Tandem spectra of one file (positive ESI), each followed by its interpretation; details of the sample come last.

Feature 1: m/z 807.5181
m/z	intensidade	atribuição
807.5177	100.00	C43H76NaO12+ (precursor)
563.4659	1.80
551.2795	5.58	C27H44NaO10+
497.3058	11.65	C25H46NaO8+
333.2015	14.50	C18H30NaO4+
314.2759	1.25
313.2717	5.13	C19H37O3+
243.0830	1.19	C9H16NaO6+
109.1005	1.61	C8H13+
97.0279	1.24	C5H5O2+
95.0849	2.56	C7H11+
91.0384	1.50	C3H7O3+
85.1006	1.34	C6H13+
85.0278	1.58	C4H5O2+
83.0850	1.13	C6H11+
81.0694	1.67	C6H9+
71.0852	1.88	C5H11+
57.0699	1.76	C4H9+
Tentative composition C43H76NaO12+. Estimated probability 0.69. RT 11.8 min.

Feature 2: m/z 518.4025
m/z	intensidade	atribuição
483.3652	92.09	C28H51O6+
313.2718	100.00	C19H37O3+
245.1369	43.99	C12H21O5+
213.1109	16.63	C11H17O4+
189.1110	26.61	C9H17O4+
175.0954	6.81	C8H15O4+
157.0851	17.07	C8H13O3+
143.1057	5.16	C8H15O2+
139.0746	16.74	C8H11O2+
111.0798	24.23	C7H11O+
109.1006	7.29	C8H13+
95.0850	11.04	C7H11+
85.1007	10.24	C6H13+
83.0850	37.23	C6H11+
81.0694	7.12	C6H9+
71.0852	14.83	C5H11+
69.0695	6.68	C5H9+
57.0699	15.03	C4H9+
Tentative composition C28H56NO7+. RT 11.8 min.

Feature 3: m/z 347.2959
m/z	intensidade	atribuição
347.2960	63.09	C20H43O2S+ (precursor)
329.2857	16.91	C20H41OS+
125.1316	10.97	C9H17+
111.1161	43.29	C8H15+
97.1006	100.00	C7H13+
95.0850	4.90	C7H11+
89.0591	5.43
85.1006	28.00	C6H13+
83.0850	91.85	C6H11+
81.0695	5.24	C6H9+
71.9476	6.28
71.0851	45.51	C5H11+
69.0695	84.47	C5H9+
65.0054	18.20	CH5OS+
57.0698	52.39	C4H9+
55.0542	39.50	C4H7+
Tentative composition C20H43O2S+. Estimated probability 0.65. RT 11.8 min.
Structure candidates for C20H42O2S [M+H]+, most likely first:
- CS(=O)CCCCCCCCCCCCCCCCCCCO (in silico) 11%
- none of these 89%

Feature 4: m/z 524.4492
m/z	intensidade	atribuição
507.4226	20.87	C28H59O7+
313.3082	5.78
283.1735	11.36	C12H27O7+
212.0963	7.84
211.0925	15.43
177.1113	15.83
133.0851	47.89
97.1007	5.71	C7H13+
89.0591	100.00
85.1006	18.92	C6H13+
83.0851	4.02	C6H11+
73.0644	4.34	C4H9O+
72.0114	8.73
71.0851	25.67	C5H11+
69.0696	4.11	C5H9+
57.0699	20.88	C4H9+
Tentatively CCCCCCCCCCCCCCCCOCCOCCOCCOCCOCCOCCO or a related isomer (C28H58O7, [M+NH4]+). Likely class: Organooxygen compounds. Estimated probability 0.54. RT 11.8 min.
Structure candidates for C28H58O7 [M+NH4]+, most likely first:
- CCCCCCCCCCCCCCCCOCCOCCOCCOCCOCCOCCO 54%
- none of these 46%

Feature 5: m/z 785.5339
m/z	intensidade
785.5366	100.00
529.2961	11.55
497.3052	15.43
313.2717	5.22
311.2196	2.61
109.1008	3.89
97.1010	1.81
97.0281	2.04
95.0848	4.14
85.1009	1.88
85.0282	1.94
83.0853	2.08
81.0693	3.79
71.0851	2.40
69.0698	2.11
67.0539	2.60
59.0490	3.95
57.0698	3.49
By mass alone: 109.1008 C8H13+, 97.1010 C7H13+, 97.0281 C5H5O2+, 95.0848 C7H11+, 85.1009 C6H13+, 85.0282 C4H5O2+, 83.0853 C6H11+, 81.0693 C6H9+, 71.0851 C5H11+, 69.0698 C5H9+, 67.0539 C5H7+, 59.0490 C3H7O+, 57.0698 C4H9+. RT 11.8 min.

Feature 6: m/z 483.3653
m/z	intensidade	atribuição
483.3650	100.00	C28H51O6+ (precursor)
239.2354	6.88	C16H31O+
189.1109	48.10	C9H17O4+
157.0850	21.75	C8H13O3+
143.1058	9.07	C8H15O2+
139.0746	27.71	C8H11O2+
111.0797	48.10	C7H11O+
109.1005	12.23	C8H13+
97.1006	7.17	C7H13+
95.0849	22.92	C7H11+
85.1006	17.40	C6H13+
83.0850	78.37	C6H11+
81.0694	15.17	C6H9+
71.0851	25.98	C5H11+
69.0695	14.97	C5H9+
67.0539	7.49	C5H7+
57.0698	27.88	C4H9+
55.0542	12.09	C4H7+
Tentative composition C28H51O6+. Estimated probability 0.82. RT 11.8 min.

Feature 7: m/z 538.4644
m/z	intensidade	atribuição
300.3076	14.20
299.3040	10.36
285.2770	18.99	C18H37O2+
283.2813	45.36
282.2744	39.28
281.2935	11.50
265.1419	28.12
227.2356	18.69	C15H31O+
117.0902	20.06	C6H13O2+
113.1317	10.36	C8H17+
103.0748	23.72	C5H11O2+
99.1162	18.48	C7H15+
89.0591	13.57
85.1006	73.68	C6H13+
71.0851	98.93	C5H11+
69.0695	8.89	C5H9+
59.0491	56.25	C3H7O+
57.0699	100.00	C4H9+
C29H64NO7+; most likely C29H60O7 as [M+NH4]+. No structure assigned. Estimated probability 0.88. RT 11.8 min.
Structure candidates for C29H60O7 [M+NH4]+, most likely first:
- CCCCCCCCCCCCCCCOCC(C)OCC(C)OCCOCCOCCOCCO 32%
- CCCCCCCCCCCCCCOCC(C)OCC(C)OCC(C)OCCOCCOCCO 7%
- CCCCCCCCCCCCCOCC(C)OCC(C)OCC(C)OCC(C)OCCOCCO 5%
- none of these 56%

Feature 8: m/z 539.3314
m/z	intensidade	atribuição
503.3321	16.86
300.3071	15.11
283.2804	68.99
282.2722	34.13
117.0903	14.09	C6H13O2+
109.1006	30.35	C8H13+
103.0746	19.19	C5H11O2+
99.1162	15.33	C7H15+
97.1008	15.36	C7H13+
95.0848	32.35	C7H11+
89.0591	19.75
85.1006	65.04	C6H13+
83.0850	15.33	C6H11+
81.0694	19.48	C6H9+
71.0851	99.02	C5H11+
69.0695	16.91	C5H9+
59.0491	57.81	C3H7O+
57.0698	100.00	C4H9+
Tentative composition C28H52KO7+. RT 11.8 min.

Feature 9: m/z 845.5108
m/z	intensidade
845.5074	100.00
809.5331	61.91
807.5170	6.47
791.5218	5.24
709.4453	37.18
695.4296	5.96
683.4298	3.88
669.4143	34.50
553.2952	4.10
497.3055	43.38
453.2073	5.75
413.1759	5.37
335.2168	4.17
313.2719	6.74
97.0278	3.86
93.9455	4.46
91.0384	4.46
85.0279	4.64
Neutral losses: HCl to 809.5331. By mass alone: 97.0278 C5H5O2+, 91.0384 C3H7O3+, 85.0279 C4H5O2+. RT 11.8 min.

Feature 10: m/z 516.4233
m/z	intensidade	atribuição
481.3864	80.52	C29H53O5+
313.2719	100.00	C19H37O3+
243.1577	50.98	C13H23O4+
187.1318	28.66	C10H19O3+
151.1110	4.93	C10H15O+
133.1005	13.98	C10H13+
123.1161	45.29	C9H15+
109.1005	9.89	C8H13+
97.1005	5.89	C7H13+
95.0850	13.50	C7H11+
85.1007	9.71	C6H13+
83.0850	14.58	C6H11+
81.0694	19.87	C6H9+
71.9523	11.38
71.0851	17.14	C5H11+
69.0696	4.74	C5H9+
67.0540	7.41	C5H7+
57.0699	13.31	C4H9+
Tentative composition C29H58NO6+. RT 11.8 min.

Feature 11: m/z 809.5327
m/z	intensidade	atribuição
809.5330	100.00	C40H82KO13+ (precursor)
553.2966	6.63	C24H50KO11+
548.4722	5.80
497.3057	16.98
335.2175	4.53
314.2751	12.73
313.2719	19.25	C19H37O3+
310.2441	4.04
309.2404	5.67	C19H33O3+
109.1006	4.17	C8H13+
95.0850	6.16	C7H11+
89.9481	4.64
85.1007	3.42	C6H13+
83.0849	3.96	C6H11+
81.0694	5.58	C6H9+
71.0851	3.95	C5H11+
67.0539	4.61	C5H7+
57.0698	5.23	C4H9+
Tentative composition C40H82KO13+. Another ion of the same compound would help confirm this. Estimated probability 0.51. RT 11.8 min.

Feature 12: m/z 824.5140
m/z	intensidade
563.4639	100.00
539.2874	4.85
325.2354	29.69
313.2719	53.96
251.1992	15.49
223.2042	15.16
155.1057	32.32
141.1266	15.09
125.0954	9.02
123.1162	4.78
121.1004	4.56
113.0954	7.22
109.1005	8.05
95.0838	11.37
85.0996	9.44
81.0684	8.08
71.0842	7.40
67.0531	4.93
By mass alone: 155.1057 C9H15O2+, 141.1266 C9H17O+, 125.0954 C8H13O+, 113.0954 C7H13O+, 109.1005 C8H13+. RT 11.9 min.

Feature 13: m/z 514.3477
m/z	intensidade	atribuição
514.3475	100.00	C29H49NNaO5+ (precursor)
311.2560	7.58	C19H35O3+
283.2614	4.91	C18H35O2+
279.2306	20.19	C18H31O2+
203.1263	6.70	C10H19O4+
177.1113	6.39
169.1215	8.42	C10H17O2+
133.0853	16.13
125.0956	4.03	C8H13O+
109.1006	8.28	C8H13+
97.1006	4.36	C7H13+
95.0850	8.57	C7H11+
89.0592	31.01
85.1006	5.32	C6H13+
81.0695	8.68	C6H9+
71.0852	8.81	C5H11+
67.0540	5.12	C5H7+
57.0699	8.73	C4H9+
C29H49NNaO5+; most likely C29H49NO5 as [M+Na]+. No structure assigned. Another ion of the same compound would help confirm this. Estimated probability 0.76. RT 11.9 min.

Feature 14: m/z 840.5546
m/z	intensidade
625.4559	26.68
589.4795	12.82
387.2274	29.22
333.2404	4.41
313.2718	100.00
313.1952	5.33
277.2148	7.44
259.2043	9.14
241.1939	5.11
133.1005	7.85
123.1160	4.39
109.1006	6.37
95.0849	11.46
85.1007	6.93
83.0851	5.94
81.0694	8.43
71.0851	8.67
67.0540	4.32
By mass alone: 133.1005 C10H13+, 109.1006 C8H13+, 95.0849 C7H11+, 85.1007 C6H13+, 83.0851 C6H11+, 81.0694 C6H9+, 71.0851 C5H11+. RT 11.9 min.

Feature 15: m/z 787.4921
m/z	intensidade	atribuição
787.4919	100.00	C43H72NaO11+ (precursor)
625.4395	1.29	C37H62NaO6+
531.2534	8.51	C27H40NaO9+
497.3055	19.78	C25H46NaO8+
313.2717	1.81	C19H37O3+
313.1756	16.43	C18H26NaO3+
273.1835	1.61	C18H25O2+
243.0823	1.67	C9H16NaO6+
97.0280	1.51	C5H5O2+
95.0850	1.42	C7H11+
91.0384	1.60	C3H7O3+
85.1006	1.05	C6H13+
85.0279	1.71	C4H5O2+
81.0695	1.04	C6H9+
73.0280	1.40	C3H5O2+
71.0851	1.44	C5H11+
61.0283	1.37	C2H5O2+
57.0698	1.48	C4H9+
C43H72NaO11+; most likely C43H72O11 as [M+Na]+. No structure assigned. Estimated probability 0.84. RT 11.9 min.

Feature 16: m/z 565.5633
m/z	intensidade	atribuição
565.5624	22.16	C36H73N2O2+ (precursor)
327.3350	27.56	C20H43N2O+
310.3086	100.00	C20H40NO+
309.3246	30.71	C20H41N2+
299.3040	28.12	C18H39N2O+
282.2775	96.73	C18H36NO+
281.2935	30.66	C18H37N2+
Likely N-[2-(hexadecanoylamino)ethyl]octadecanamide, CCCCCCCCCCCCCCCCCC(=O)NCCNC(=O)CCCCCCCCCCCCCCC or a close isomer (C36H72N2O2, [M+H]+). Estimated probability 0.73. RT 11.9 min.
Structure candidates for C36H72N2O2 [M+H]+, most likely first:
- N-[2-(hexadecanoylamino)ethyl]octadecanamide, CCCCCCCCCCCCCCCCCC(=O)NCCNC(=O)CCCCCCCCCCCCCCC 73%
- none of these 27%

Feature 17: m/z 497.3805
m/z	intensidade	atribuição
497.3810	100.00	C29H53O6+ (precursor)
239.2354	7.05	C16H31O+
203.1266	38.26	C10H19O4+
153.0901	12.44	C9H13O2+
135.0797	12.72	C9H11O+
125.0954	64.94	C8H13O+
109.1006	12.35	C8H13+
107.0849	17.97	C8H11+
97.1006	47.78	C7H13+
95.0850	19.12	C7H11+
85.1006	15.26	C6H13+
83.0850	21.83	C6H11+
81.0694	14.97	C6H9+
71.0851	23.78	C5H11+
69.0696	7.98	C5H9+
67.0540	12.42	C5H7+
57.0699	25.34	C4H9+
55.0542	10.97	C4H7+
Tentative composition C29H53O6+. Estimated probability 0.80. RT 11.9 min.

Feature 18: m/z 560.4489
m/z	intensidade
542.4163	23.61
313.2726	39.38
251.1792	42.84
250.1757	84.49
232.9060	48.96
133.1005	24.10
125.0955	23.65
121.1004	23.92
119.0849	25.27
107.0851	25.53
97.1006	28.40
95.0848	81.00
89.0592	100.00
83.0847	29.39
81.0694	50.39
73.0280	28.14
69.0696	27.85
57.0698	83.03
Candidate ion formulas, none certain: C31H62NO7+ 0.69. Assuming C31H62NO7+: assigned ions: 313.2726 C19H37O3+, 133.1005 C10H13+, 125.0955 C8H13O+, 121.1004 C9H13+, 119.0849 C9H11+, 107.0851 C8H11+, 97.1006 C7H13+, 95.0848 C7H11+, 83.0847 C6H11+, 81.0694 C6H9+, 73.0280 C3H5O2+, 69.0696 C5H9+, 57.0698 C4H9+. RT 12.0 min.

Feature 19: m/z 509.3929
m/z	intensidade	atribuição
492.3629	37.43
474.3549	19.78	C29H48NO4+
429.3340	100.00	C28H45O3+
282.2776	20.36	C18H36NO+
179.1053	24.85	C11H15O2+
168.0643	23.25	C8H10NO3+
165.0535	54.00	C9H9O3+
137.0954	44.70	C9H13O+
109.1005	30.03	C8H13+
97.1006	32.06	C7H13+
95.0849	57.03	C7H11+
89.0590	32.01
85.1007	38.38	C6H13+
83.0852	27.56	C6H11+
81.0695	39.92	C6H9+
71.0852	49.17	C5H11+
69.0697	24.98	C5H9+
57.0698	53.47	C4H9+
C29H53N2O5+; most likely C29H49NO5 as [M+NH4]+. No structure assigned. Estimated probability 0.78. RT 12.0 min.

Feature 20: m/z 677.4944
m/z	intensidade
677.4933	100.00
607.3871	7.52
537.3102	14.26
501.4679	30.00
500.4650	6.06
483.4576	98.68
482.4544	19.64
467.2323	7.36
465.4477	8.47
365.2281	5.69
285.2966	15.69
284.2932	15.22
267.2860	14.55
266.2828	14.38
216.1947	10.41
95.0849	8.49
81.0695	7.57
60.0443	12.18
By mass alone: 95.0849 C7H11+, 81.0695 C6H9+, 60.0443 C2H6NO+. RT 12.0 min.

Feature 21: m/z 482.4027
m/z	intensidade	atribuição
284.2932	15.73
283.1736	58.50	C12H27O7+
266.2828	14.34
216.1948	8.37	C12H26NO2+
177.1111	21.24
133.0852	63.33
109.1005	7.73	C8H13+
97.1006	8.29	C7H13+
95.0849	11.37	C7H11+
89.0591	100.00
85.1007	7.95	C6H13+
83.0851	8.78	C6H11+
81.0695	10.11	C6H9+
71.0852	11.98	C5H11+
69.0695	6.90	C5H9+
67.0540	6.62	C5H7+
60.0443	11.69
57.0699	10.66	C4H9+
C25H56NO7+; most likely C25H52O7 as [M+NH4]+. No structure assigned. Estimated probability 0.82. RT 12.0 min.
Structure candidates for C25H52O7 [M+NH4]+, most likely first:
- CCCCCCCCCCCCCOCCOCCOCCOCCOCCOCCO 13%
- CCCCCCCCCCCC(C)OCCOCCOCCOCCOCCOCCO (in silico) 7%
- none of these 80%

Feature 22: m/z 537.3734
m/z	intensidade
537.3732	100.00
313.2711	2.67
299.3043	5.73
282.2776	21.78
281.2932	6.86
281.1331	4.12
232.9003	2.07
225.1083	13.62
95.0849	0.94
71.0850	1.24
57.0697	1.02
Tentative composition C29H54NaO7+. RT 12.0 min.

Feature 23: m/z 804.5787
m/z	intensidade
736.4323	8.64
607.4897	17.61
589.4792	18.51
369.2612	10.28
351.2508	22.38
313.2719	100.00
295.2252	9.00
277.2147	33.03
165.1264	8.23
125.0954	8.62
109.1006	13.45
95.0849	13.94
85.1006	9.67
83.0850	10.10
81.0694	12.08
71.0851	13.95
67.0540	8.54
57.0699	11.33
By mass alone: 165.1264 C11H17O+, 125.0954 C8H13O+, 109.1006 C8H13+, 95.0849 C7H11+, 85.1006 C6H13+, 83.0850 C6H11+, 81.0694 C6H9+, 71.0851 C5H11+, 67.0540 C5H7+, 57.0699 C4H9+. RT 12.0 min.

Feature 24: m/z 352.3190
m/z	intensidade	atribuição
352.3191	26.93	C22H42NO2+ (precursor)
335.2923	100.00	C22H39O2+
317.2819	16.86	C22H37O+
137.1317	13.38	C10H17+
135.1160	11.98	C10H15+
123.1161	28.59	C9H15+
121.1004	15.44	C9H13+
109.1006	42.85	C8H13+
107.0849	10.13	C8H11+
97.1007	17.03	C7H13+
95.0849	80.03	C7H11+
93.0693	9.24	C7H9+
83.0850	23.55	C6H11+
81.0694	68.16	C6H9+
71.0852	10.31	C5H11+
69.0696	19.64	C5H9+
67.0540	36.67	C5H7+
57.0699	16.24	C4H9+
Tentatively the lipid FA 22:3 (C22H38O2, [M+NH4]+). Estimated probability 0.51. RT 12.0 min.

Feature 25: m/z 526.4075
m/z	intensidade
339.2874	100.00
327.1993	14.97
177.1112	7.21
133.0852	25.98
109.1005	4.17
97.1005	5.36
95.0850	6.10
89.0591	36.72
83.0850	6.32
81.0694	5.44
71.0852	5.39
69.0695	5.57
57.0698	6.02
Candidate ion formulas, none certain: C30H56NO6+ 0.85. Assuming C30H56NO6+: fragments: 339.2874 C21H39O3+, 109.1005 C8H13+, 97.1005 C7H13+, 95.0850 C7H11+, 83.0850 C6H11+, 81.0694 C6H9+, 71.0852 C5H11+, 69.0695 C5H9+, 57.0698 C4H9+. RT 12.1 min.

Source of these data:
Listed for the study as a whole: environmental samples, Synechococcus
Acquired on: Q Exactive Plus
Preparation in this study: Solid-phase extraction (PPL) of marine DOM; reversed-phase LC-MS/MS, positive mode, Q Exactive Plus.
This injection: material: algal extract; method: positive mode MS2, Q Exactive Plus
Dataset: DOM Inter-Laboratory-LCMS-2021-Lab030
Tags: DOM, Interlab study
